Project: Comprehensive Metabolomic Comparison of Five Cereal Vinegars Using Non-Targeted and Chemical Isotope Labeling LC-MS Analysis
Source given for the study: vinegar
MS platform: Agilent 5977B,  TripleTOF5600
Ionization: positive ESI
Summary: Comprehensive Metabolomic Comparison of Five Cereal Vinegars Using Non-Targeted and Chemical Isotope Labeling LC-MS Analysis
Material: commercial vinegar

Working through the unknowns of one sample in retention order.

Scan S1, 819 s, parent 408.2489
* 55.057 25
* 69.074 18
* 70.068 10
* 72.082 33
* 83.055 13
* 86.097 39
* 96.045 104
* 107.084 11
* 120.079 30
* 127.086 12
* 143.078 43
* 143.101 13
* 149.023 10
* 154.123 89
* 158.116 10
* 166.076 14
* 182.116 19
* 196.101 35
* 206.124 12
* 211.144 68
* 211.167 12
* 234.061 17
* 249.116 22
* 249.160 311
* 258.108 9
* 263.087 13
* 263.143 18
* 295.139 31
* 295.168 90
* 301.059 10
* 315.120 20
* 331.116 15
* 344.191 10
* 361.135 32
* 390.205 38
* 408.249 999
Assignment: Fragments with one fitting formula: 86.097 C5H12N+. Candidate ion formulas, none certain: C21H34N3O5+, score 0.12. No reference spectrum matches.

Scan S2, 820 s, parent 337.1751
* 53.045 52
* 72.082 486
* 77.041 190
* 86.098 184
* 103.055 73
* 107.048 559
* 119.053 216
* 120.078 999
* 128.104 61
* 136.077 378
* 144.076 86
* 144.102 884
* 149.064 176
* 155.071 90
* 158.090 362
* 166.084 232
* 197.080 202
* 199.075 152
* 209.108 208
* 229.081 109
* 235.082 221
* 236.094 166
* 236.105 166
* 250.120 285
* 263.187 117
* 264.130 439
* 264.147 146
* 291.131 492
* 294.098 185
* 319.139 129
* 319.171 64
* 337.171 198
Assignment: Fragments: 144.102 C7H14NO2+, 136.077 C8H10NO+. Tentative composition C17H25N2O5+. Likely class: Carboxylic acids and derivatives. Estimated probability 0.57.
Ranked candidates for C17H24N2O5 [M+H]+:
- CC(NC(=O)OC(C)(C)C)C(=O)NC(Cc1ccccc1)C(=O)O 0.20
- O=C(CCCCCCC(=O)NC(Cc1ccccc1)C(=O)O)NO 0.04
- not listed 0.76

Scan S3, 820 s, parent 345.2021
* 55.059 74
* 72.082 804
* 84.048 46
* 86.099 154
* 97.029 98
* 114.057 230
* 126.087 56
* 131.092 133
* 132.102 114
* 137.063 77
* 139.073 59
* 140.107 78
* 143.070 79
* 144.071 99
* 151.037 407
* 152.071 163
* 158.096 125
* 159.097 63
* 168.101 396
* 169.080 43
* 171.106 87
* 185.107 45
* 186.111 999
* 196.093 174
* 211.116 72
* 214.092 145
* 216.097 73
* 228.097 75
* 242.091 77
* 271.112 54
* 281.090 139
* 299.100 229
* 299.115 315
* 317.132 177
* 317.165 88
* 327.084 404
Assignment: Peaks explained: 168.101 C9H14NO2+, 158.096 C11H12N+, 152.071 C8H10NO2+, 72.082 C4H10N+. Tentative composition C16H29N2O6+.

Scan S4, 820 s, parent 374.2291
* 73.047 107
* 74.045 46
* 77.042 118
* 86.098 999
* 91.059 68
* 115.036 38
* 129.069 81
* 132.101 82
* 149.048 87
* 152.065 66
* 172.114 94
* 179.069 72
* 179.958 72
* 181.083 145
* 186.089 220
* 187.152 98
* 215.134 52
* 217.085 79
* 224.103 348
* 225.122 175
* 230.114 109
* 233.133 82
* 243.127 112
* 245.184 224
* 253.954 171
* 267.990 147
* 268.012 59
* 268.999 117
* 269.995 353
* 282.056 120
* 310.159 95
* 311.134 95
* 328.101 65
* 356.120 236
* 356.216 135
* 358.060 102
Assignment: Tentative composition C17H32N3O6+. Another ion of the same compound would help confirm this.

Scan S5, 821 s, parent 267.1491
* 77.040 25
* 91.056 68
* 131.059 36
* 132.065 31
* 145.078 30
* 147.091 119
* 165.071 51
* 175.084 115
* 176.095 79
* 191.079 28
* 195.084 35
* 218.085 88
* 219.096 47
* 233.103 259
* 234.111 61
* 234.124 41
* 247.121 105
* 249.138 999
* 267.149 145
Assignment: Neutral losses: H2O to 249.138. Fragments with one fitting formula: 147.091 C9H11N2+. Candidate ion formulas, none certain: C17H19N2O+, score 0.97. Top candidate: [M+H]+ of C17H18N2O. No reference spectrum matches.

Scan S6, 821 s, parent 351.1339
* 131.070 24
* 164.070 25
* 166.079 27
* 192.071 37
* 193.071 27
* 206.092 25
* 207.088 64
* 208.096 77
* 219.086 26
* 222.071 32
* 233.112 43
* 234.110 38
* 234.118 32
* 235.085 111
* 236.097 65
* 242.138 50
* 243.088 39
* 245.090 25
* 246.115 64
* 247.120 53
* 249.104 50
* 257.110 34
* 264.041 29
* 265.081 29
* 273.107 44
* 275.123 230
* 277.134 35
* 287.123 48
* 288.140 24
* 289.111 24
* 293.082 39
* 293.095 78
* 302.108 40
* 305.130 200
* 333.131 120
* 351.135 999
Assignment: Neutral losses: CH2O2 to 305.130, C2H2O3 to 277.134. No confident formula. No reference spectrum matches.

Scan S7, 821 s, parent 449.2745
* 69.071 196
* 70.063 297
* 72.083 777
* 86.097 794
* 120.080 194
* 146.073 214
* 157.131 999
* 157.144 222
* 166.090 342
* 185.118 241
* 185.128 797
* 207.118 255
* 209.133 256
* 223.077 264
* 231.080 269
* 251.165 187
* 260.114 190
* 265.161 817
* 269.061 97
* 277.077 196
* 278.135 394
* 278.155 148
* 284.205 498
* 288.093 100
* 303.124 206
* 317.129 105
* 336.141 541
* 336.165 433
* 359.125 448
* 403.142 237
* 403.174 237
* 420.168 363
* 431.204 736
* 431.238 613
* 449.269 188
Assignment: Fragments with one fitting formula: 120.080 C8H10N+, 86.097 C5H12N+, 69.071 C5H9+. Often a marker: 120.080 (phenylalanine immonium), 86.097 (leucine or isoleucine immonium); isomers are possible. No confident formula. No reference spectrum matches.

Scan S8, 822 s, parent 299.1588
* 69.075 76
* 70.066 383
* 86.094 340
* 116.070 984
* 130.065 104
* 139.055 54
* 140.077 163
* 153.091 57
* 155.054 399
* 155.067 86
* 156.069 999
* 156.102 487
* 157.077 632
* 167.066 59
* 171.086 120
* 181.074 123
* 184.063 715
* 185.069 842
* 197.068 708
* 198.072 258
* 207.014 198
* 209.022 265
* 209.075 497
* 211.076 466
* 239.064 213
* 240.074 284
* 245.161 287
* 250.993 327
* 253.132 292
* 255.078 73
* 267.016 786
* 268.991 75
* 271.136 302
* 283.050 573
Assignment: Fragments with one fitting formula: 130.065 C9H8N+, 116.070 C5H10NO2+, 70.066 C4H8N+. Often a marker: 70.066 (proline immonium); isomers are possible. Candidate ion formulas, none certain: C14H23N2O5+, score 0.14. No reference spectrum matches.

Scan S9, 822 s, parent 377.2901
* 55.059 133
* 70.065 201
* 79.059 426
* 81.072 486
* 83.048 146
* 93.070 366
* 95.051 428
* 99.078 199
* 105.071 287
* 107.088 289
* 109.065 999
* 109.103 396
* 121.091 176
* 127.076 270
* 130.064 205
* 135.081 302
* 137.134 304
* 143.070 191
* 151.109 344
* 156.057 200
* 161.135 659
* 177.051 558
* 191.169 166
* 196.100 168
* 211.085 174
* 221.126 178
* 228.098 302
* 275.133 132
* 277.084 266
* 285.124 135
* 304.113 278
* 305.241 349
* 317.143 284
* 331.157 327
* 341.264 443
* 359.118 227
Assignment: Fragments with one fitting formula: 135.081 C9H11O+, 127.076 C7H11O2+, 105.071 C8H9+, 93.070 C7H9+, 70.065 C4H8N+. Often a marker: 70.065 (proline immonium); isomers are possible. No confident formula. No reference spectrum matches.

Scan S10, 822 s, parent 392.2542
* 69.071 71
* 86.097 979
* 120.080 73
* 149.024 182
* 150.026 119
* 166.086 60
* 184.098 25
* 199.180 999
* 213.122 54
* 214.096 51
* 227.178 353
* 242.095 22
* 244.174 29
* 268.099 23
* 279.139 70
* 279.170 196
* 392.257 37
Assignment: Peaks explained: 199.180 C11H23N2O+, 86.097 C5H12N+. [M+H]+ of C21H33N3O4; a weak lead is Leu-Leu-Phe, CC(C)CC(N)C(=O)NC(CC(C)C)C(=O)NC(Cc1ccccc1)C(=O)O or something close to it. Likely class: Polypeptides. Estimated probability 0.52.
Ranked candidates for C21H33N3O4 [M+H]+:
- Leu-Leu-Phe, CC(C)CC(N)C(=O)NC(CC(C)C)C(=O)NC(Cc1ccccc1)C(=O)O 0.11
- Ile-Leu-Phe, CCC(C)C(N)C(=O)NC(CC(C)C)C(=O)NC(Cc1ccccc1)C(=O)O 0.05
- Leu-Ile-Phe, CCC(C)C(NC(=O)C(N)CC(C)C)C(=O)NC(Cc1ccccc1)C(=O)O 0.05
- Ile-Ile-Phe, CCC(C)C(N)C(=O)NC(C(=O)NC(Cc1ccccc1)C(=O)O)C(C)CC 0.04
- not listed 0.75

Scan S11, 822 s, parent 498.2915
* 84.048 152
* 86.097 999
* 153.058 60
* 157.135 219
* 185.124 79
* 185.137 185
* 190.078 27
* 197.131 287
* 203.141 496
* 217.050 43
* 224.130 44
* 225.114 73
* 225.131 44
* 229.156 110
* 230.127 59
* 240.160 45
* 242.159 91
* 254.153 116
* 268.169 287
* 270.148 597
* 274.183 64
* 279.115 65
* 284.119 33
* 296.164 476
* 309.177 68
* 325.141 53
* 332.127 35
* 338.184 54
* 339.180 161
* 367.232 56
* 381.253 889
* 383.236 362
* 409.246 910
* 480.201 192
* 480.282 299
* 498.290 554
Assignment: Neutral losses: H2O to 480.282. Fragments: 409.246 C20H33N4O5+, 86.097 C5H12N+. Tentative composition C23H40N5O7+. Estimated probability 0.77.

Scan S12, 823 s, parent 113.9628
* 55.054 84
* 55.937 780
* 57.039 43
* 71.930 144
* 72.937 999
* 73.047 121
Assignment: Likely inorganic or metal-containing ion. Estimated probability 0.80.

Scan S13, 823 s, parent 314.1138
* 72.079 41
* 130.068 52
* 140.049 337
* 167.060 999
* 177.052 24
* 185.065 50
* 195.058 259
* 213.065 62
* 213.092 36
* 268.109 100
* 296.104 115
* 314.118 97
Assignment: Neutral losses: H2O to 296.104. Fragments: 167.060 C11H7N2+, 140.049 C10H6N+. Tentatively CC(O)C(NC(=O)c1cc2c(cn1)[nH]c1ccccc12)C(=O)O (C16H15N3O4, [M+H]+). Estimated probability 0.51.
Ranked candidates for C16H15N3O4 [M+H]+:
- CC(O)C(NC(=O)c1cc2c(cn1)[nH]c1ccccc12)C(=O)O 0.51
- not listed 0.49

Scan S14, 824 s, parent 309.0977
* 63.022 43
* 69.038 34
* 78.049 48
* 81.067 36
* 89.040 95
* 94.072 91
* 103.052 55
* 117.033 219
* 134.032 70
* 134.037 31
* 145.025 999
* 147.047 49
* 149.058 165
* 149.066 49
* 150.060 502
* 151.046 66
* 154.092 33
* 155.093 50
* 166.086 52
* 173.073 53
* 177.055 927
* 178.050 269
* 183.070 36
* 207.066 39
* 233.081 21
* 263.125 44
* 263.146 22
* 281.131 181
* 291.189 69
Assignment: Neutral losses: C5H8O4 to 177.055. Fragments with one fitting formula: 89.040 C7H5+. No confident formula. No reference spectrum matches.

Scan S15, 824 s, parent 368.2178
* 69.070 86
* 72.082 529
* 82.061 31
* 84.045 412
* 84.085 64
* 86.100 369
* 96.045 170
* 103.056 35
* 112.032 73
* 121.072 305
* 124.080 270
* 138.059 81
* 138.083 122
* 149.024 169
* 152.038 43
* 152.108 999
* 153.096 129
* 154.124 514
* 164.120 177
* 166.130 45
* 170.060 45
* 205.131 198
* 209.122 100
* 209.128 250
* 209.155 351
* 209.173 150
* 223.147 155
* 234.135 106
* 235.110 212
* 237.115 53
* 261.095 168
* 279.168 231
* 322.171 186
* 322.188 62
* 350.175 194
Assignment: Fragments with one fitting formula: 154.124 C9H16NO+, 152.108 C9H14NO+, 96.045 C5H6NO+, 84.045 C4H6NO+, 69.070 C5H9+. Often a marker: 84.045 (glutamate or glutamine fragment); isomers are possible. No confident formula. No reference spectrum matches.

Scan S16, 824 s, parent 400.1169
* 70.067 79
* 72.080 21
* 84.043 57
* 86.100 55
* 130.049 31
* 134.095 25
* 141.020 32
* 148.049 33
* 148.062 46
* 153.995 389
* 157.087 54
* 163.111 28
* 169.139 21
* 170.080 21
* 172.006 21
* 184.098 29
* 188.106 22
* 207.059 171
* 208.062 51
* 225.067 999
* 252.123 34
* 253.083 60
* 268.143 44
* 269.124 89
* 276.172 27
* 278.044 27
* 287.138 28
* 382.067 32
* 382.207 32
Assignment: Fragments with one fitting formula: 157.087 C8H13O3+. Candidate ion formulas, none certain: C16H22N3O7S+, score 0.20. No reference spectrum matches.
